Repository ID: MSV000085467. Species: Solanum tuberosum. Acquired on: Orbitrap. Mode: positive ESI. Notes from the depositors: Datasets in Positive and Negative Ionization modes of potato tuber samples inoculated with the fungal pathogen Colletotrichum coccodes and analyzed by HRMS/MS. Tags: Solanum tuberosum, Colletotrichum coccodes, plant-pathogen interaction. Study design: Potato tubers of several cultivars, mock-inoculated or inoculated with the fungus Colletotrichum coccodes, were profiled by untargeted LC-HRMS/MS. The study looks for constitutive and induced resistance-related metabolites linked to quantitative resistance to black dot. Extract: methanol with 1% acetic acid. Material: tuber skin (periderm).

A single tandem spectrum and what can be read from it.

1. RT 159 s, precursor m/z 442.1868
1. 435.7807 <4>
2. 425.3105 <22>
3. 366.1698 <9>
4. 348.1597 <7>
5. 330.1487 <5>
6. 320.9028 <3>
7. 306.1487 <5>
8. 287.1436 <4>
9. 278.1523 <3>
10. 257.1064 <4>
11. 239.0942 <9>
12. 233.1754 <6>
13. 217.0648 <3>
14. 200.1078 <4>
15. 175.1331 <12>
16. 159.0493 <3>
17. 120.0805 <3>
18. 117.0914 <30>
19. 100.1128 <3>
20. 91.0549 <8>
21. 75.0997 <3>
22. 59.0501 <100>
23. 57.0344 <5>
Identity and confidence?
Formula candidates: C24H28NO7+, score 0.56. If C24H28NO7+: fragment formulas: 366.1698 C22H24NO4+, 348.1597 C22H22NO3+, 330.1487 C22H20NO2+, 306.1487 C20H20NO2+, 200.1078 C13H14NO+, 175.1331 C9H19O3+, 117.0914 C6H13O2+, 91.0549 C7H7+, 59.0501 C3H7O+, 57.0344 C3H5O+.
